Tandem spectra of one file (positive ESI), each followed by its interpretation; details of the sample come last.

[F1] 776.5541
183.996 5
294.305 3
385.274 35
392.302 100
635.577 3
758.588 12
Ion formula probably C45H79NO7P+. Retention 3481 s.

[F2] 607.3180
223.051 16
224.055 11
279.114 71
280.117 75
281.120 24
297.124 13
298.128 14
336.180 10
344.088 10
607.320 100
Ion formula probably C33H51O6P2+. What was isolated is the M+2 isotope of that ion. Retention 3482 s.

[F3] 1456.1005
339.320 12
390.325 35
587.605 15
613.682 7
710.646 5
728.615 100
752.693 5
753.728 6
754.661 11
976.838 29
Ion formula probably C82H157N2O14P2+. Another ion of the same compound would help confirm this. Some main peaks are unassigned, so the spectrum may be mixed. Retention 3483 s.

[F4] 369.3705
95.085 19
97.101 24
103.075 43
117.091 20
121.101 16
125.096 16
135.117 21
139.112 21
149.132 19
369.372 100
Ion formula probably C24H49O2+. Class: Fatty Acyls. Estimated probability 0.89. Retention 3486 s.
Fragment ions: 369.372 = C24H49O2+ precursor; 149.132 = C11H17+; 139.112 = C9H15O+; 135.117 = C10H15+; 125.096 = C8H13O+; 121.101 = C9H13+; 117.091 = C6H13O2+; 103.075 = C5H11O2+; 97.101 = C7H13+; 95.085 = C7H11+

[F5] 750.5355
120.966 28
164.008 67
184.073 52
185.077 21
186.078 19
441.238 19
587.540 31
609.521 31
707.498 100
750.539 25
Ion formula probably C41H78NNaO7P+. Class: Glycerophospholipids. This scan alone may not settle the call. Estimated probability 0.88. Retention 3488 s.
Fragment ions: 750.539 = C41H78NNaO7P+ precursor; 707.498 = C39H73NaO7P+ (loss of C2H5N); 609.521 = C39H70NaO3+ (loss of C2H8NO4P); 587.540 = C39H71O3+ (loss of C2H7NNaO4P); 164.008 = C2H8NNaO4P+

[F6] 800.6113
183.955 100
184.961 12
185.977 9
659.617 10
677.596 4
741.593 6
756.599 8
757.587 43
Ion formula probably C45H87NO8P+. This scan alone may not settle the call. Estimated probability 0.70. Retention 3492 s.

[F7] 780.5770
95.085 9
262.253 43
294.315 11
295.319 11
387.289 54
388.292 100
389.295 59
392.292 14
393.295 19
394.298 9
Ion formula probably C45H81NO7P+. What was isolated is the M+2 isotope of that ion. Estimated probability 0.84. Retention 3506 s.

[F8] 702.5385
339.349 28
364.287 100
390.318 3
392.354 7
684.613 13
Ion formula probably C39H77NO7P+. Class: Glycerophospholipids. This scan alone may not settle the call. Estimated probability 0.70. Retention 3518 s.

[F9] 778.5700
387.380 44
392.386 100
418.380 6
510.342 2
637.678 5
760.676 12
Composition C45H81NO7P+; not identified further. This scan alone may not settle the call. Retention 3523 s.

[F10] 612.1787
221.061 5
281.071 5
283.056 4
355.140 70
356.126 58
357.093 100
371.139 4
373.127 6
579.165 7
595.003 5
Reads as siloxane background ion. This scan alone may not settle the call. Estimated probability 0.93. Retention 3524 s.

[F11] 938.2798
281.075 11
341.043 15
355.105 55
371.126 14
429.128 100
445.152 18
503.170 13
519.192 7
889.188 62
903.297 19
Reads as siloxane background ion. This scan alone may not settle the call. Estimated probability 0.93. Retention 3524 s.

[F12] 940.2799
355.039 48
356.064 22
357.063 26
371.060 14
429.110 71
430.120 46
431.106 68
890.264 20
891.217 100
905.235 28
Reads as siloxane background ion. This scan alone may not settle the call. Estimated probability 0.93. Retention 3524 s.

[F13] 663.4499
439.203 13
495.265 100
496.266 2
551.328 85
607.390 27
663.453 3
[M+H]+ of C42H63O4P; probably Tris(2,4-di-tert-butylphenyl)phosphate, CC(C)(C)c1ccc(OP(=O)(Oc2ccc(C(C)(C)C)cc2C(C)(C)C)Oc2ccc(C(C)(C)C)cc2C(C)(C)C)c(C(C)(C)C)c1 or a near isomer. Class: Organic phosphoric acids and derivatives. Estimated probability 0.75. Retention 3525 s.
Possible structures for C42H63O4P [M+H]+ (probability): Tris(2,4-di-tert-butylphenyl)phosphate, CC(C)(C)c1ccc(OP(=O)(Oc2ccc(C(C)(C)C)cc2C(C)(C)C)Oc2ccc(C(C)(C)C)cc2C(C)(C)C)c(C(C)(C)C)c1: 0.40; tris(3,5-ditert-butylphenyl) phosphate, CC(C)(C)c1cc(OP(=O)(Oc2cc(C(C)(C)C)cc(C(C)(C)C)c2)Oc2cc(C(C)(C)C)cc(C(C)(C)C)c2)cc(C(C)(C)C)c1: 0.04; something else: 0.56
Fragment ions: 663.453 = C42H64O4P+ precursor; 607.390 = C38H56O4P+ (loss of C4H8); 551.328 = C34H48O4P+ (loss of C8H16); 495.265 = C30H40O4P+ (loss of C12H24); 439.203 = C26H32O4P+

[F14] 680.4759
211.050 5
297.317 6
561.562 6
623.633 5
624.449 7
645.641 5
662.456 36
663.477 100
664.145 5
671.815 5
Ion formula probably C42H67NO4P+. Another ion of the same compound would help confirm this. Estimated probability 0.86. Retention 3527 s.
Fragment ions: 663.477 = C42H66NO3P+•

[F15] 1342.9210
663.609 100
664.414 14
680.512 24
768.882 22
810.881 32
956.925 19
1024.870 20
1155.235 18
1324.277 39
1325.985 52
Ion formula probably C84H130NO8P2+. Another ion of the same compound would help confirm this. Some main peaks are unassigned, so the spectrum may be mixed. Retention 3529 s.

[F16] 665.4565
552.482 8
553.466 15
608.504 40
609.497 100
Ion formula probably C42H64O4P+. What was isolated is the M+2 isotope of that ion. Retention 3530 s.

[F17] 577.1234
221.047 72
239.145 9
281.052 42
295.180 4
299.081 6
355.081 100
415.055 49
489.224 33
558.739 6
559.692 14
Reads as siloxane background ion. This scan alone may not settle the call. Estimated probability 0.93. Retention 3530 s.

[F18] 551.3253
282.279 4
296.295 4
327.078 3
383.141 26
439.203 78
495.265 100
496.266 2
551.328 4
[M+H]+ of C34H47O4P; best candidate, uncertain: bis(2,4-ditert-butylphenyl) phenyl phosphate, CC(C)(C)c1ccc(OP(=O)(Oc2ccccc2)Oc2ccc(C(C)(C)C)cc2C(C)(C)C)c(C(C)(C)C)c1. Class: Organic phosphoric acids and derivatives. Estimated probability 0.55. Retention 3532 s.
Possible structures for C34H47O4P [M+H]+ (probability): bis(2,4-ditert-butylphenyl) phenyl phosphate, CC(C)(C)c1ccc(OP(=O)(Oc2ccccc2)Oc2ccc(C(C)(C)C)cc2C(C)(C)C)c(C(C)(C)C)c1: 0.55; something else: 0.45
Fragment ions: 551.328 = C34H48O4P+ precursor; 495.265 = C30H40O4P+ (loss of C4H8); 439.203 = C26H32O4P+ (loss of C8H16); 383.141 = C22H24O4P+ (loss of C12H24)

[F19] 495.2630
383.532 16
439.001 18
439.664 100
Composition C30H40O4P+; not identified further. This scan alone may not settle the call. Some main peaks are unassigned, so the spectrum may be mixed. Retention 3534 s.

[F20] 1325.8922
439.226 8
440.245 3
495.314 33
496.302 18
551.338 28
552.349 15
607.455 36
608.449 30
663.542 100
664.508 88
Ion formula probably C84H127O8P2+. Another ion of the same compound would help confirm this. Some main peaks are unassigned, so the spectrum may be mixed. Retention 3536 s.

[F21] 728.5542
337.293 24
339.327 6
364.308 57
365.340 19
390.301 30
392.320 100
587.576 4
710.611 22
Ion formula probably C41H79NO7P+. Estimated probability 0.64. Retention 3537 s.
Fragment ions: 390.301 = C24H40NO3+; 365.340 = C24H45O2+

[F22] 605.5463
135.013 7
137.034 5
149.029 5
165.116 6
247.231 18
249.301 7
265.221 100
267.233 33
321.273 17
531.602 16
Composition C39H73O4+; not identified further. This scan alone may not settle the call. Retention 3539 s.

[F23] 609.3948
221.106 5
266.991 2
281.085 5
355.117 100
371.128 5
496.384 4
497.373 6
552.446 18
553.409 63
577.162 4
Ion formula probably C38H56O4P+. What was isolated is the M+2 isotope of that ion. Retention 3539 s.

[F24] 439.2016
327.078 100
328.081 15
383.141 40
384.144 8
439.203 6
Ion C26H32O4P+, likely [M+H]+ of C26H31O4P; structure open. Estimated probability 0.78. Retention 3540 s.
Possible structures for C26H31O4P [M+H]+ (probability): bis(4-tert-butylphenyl) phenyl phosphate, CC(C)(C)c1ccc(OP(=O)(Oc2ccccc2)Oc2ccc(C(C)(C)C)cc2)cc1: 0.30; bis(2-tert-butylphenyl) phenyl phosphate, CC(C)(C)c1ccccc1OP(=O)(Oc1ccccc1)Oc1ccccc1C(C)(C)C: 0.12; (2,4-ditert-butylphenyl) diphenyl phosphate, CC(C)(C)c1ccc(OP(=O)(Oc2ccccc2)Oc2ccccc2)c(C(C)(C)C)c1: 0.03; something else: 0.55
Fragment ions: 439.203 = C26H32O4P+ precursor; 383.141 = C22H24O4P+ (loss of C4H8); 327.078 = C18H16O4P+ (loss of C8H16)

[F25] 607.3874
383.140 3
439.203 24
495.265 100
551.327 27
Ion C38H56O4P+, likely [M+H]+ of C38H55O4P; structure open. Class: Organic phosphoric acids and derivatives. Estimated probability 0.88. Retention 3542 s.
Possible structures for C38H55O4P [M+H]+ (probability): CC(C)(C)c1ccc(OP(=O)(Oc2ccc(C(C)(C)C)cc2C(C)(C)C)Oc2ccc(C(C)(C)C)cc2C(C)(C)C)cc1 (in silico): 0.16; (2-tert-butylphenyl) bis(2,4-ditert-butylphenyl) phosphate, CC(C)(C)c1ccc(OP(=O)(Oc2ccccc2C(C)(C)C)Oc2ccc(C(C)(C)C)cc2C(C)(C)C)c(C(C)(C)C)c1: 0.04; something else: 0.80
Fragment ions: 551.327 = C34H48O4P+ (loss of C4H8); 495.265 = C30H40O4P+ (loss of C8H16); 439.203 = C26H32O4P+ (loss of C12H24)

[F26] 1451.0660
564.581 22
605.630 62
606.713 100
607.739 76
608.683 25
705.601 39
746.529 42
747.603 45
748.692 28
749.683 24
Ion formula probably C79H154NO17P2+. This scan alone may not settle the call. Some main peaks are unassigned, so the spectrum may be mixed. Retention 3544 s.

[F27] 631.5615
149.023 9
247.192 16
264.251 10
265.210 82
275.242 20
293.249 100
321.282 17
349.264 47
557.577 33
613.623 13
Ion formula probably C41H75O4+. This scan alone may not settle the call. Retention 3549 s.

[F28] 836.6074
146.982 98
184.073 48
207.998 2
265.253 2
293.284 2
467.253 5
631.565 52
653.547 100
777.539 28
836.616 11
Ion C46H88NNaO8P+, likely [M+Na]+ of C46H88NO8P; structure open. Class: Glycerophospholipids. This scan alone may not settle the call. Estimated probability 0.78. Retention 3550 s.
Fragment ions: 836.616 = C46H88NNaO8P+ precursor; 777.539 = C43H79NaO8P+ (loss of C3H9N); 467.253 = C23H41NaO6P+; 146.982 = C2H5NaO4P+

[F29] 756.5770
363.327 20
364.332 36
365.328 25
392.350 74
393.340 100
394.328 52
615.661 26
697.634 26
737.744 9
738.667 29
Ion formula probably C43H81NO7P+. What was isolated is the M+2 isotope of that ion. Retention 3559 s.

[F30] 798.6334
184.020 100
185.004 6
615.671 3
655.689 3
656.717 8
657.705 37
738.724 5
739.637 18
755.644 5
Ion formula probably C46H89NO7P+. This scan alone may not settle the call. Some main peaks are unassigned, so the spectrum may be mixed. Retention 3565 s.

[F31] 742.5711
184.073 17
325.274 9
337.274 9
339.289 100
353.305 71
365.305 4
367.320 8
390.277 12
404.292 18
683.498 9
Ion formula probably C42H81NO7P+. Retention 3565 s.
Fragment ions: 683.498 = C39H72O7P+ (loss of C3H9N); 404.292 = C21H43NO4P+; 390.277 = C20H41NO4P+; 367.320 = C23H43O3+; 365.305 = C23H41O3+; 353.305 = C22H41O3+; 339.289 = C21H39O3+; 337.274 = C21H37O3+; 325.274 = C20H37O3+; 184.073 = C5H15NO4P+

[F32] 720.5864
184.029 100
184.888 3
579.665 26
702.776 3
Ion formula probably C40H83NO7P+. This scan alone may not settle the call. Retention 3566 s.

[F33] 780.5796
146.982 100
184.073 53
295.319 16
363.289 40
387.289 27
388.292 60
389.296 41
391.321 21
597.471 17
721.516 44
No formula scored well. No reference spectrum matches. Retention 3569 s.

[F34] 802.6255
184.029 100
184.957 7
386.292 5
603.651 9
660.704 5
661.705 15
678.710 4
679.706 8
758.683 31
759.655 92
Ion formula probably C45H89NO8P+. This scan alone may not settle the call. Retention 3585 s.

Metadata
Organism or sample type: Homo sapiens
MS platform: LTQ Orbitrap Velos
This injection: method: lipidomics, positive mode; material: Calu-3 2B4 cells; treatment: MERS-CoV delta35 mutant infection; time: 7 hours
Data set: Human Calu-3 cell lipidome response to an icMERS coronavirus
